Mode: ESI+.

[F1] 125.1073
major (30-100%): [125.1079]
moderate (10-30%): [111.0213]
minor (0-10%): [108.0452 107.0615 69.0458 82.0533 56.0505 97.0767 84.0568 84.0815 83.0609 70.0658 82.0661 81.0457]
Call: Fragments with one fitting formula: 97.0767 C5H9N2+, 84.0815 C5H10N+. No formula scored well. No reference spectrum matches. Retention 156 s.

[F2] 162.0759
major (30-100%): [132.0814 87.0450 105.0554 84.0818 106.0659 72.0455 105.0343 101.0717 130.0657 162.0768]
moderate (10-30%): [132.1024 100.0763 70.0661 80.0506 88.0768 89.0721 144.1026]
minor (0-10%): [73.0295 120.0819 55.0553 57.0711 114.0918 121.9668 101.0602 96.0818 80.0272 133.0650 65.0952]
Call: Fragments with one fitting formula: 114.0918 C6H12NO+, 105.0554 C4H9O3+, 101.0717 C4H9N2O+, 101.0602 C5H9O2+, 100.0763 C5H10NO+, 96.0818 C6H10N+, 87.0450 C4H7O2+. No formula scored well. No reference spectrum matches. Retention 158 s.

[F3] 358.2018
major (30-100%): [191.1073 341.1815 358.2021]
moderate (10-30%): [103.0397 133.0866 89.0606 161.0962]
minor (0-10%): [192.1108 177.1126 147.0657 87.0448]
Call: Fragments with one fitting formula: 133.0866 C6H13O3+, 103.0397 C4H7O3+, 89.0606 C4H9O2+. No formula scored well. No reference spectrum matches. Retention 159 s.

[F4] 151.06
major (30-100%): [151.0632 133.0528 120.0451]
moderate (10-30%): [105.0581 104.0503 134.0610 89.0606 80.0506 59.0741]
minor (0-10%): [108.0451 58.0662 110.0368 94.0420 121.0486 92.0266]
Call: Fragments with one fitting formula: 89.0606 C4H9O2+. No formula scored well. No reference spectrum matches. Retention 161 s.

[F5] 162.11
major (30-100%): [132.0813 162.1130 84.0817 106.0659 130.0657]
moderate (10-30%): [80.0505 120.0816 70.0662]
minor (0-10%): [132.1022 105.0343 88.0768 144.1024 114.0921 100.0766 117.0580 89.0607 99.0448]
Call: No formula scored well. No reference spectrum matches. Retention 166 s.

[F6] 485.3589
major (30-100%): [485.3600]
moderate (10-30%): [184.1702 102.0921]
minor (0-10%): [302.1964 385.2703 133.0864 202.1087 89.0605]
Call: Fragments with one fitting formula: 133.0864 C6H13O3+, 102.0921 C5H12NO+. No formula scored well. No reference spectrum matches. Retention 169 s.

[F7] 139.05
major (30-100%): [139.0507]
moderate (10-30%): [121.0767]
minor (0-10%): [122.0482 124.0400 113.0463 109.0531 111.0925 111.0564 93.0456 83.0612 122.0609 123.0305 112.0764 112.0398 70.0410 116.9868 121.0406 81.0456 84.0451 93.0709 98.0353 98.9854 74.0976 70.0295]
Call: Fragments with one fitting formula: 124.0400 C6H6NO2+, 112.0398 C5H6NO2+, 111.0564 C5H7N2O+, 93.0456 C5H5N2+, 83.0612 C4H7N2+. No formula scored well. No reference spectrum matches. Retention 172 s.

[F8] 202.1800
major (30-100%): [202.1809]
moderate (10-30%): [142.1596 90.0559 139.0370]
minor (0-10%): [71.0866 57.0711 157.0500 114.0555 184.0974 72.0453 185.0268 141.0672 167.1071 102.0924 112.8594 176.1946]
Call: Fragments with one fitting formula: 142.1596 C9H20N+, 90.0559 C3H8NO2+. No formula scored well. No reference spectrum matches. Retention 174 s.

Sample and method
Organism: Avena barbata
MS platform: Q Exactive
Preparation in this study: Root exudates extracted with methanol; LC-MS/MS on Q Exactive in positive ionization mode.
Extract: methanol
Time: 12 weeks
Material: root exudate
Setting: hydroponic culture
Method: positive mode, MS/MS, Q Exactive
Dataset: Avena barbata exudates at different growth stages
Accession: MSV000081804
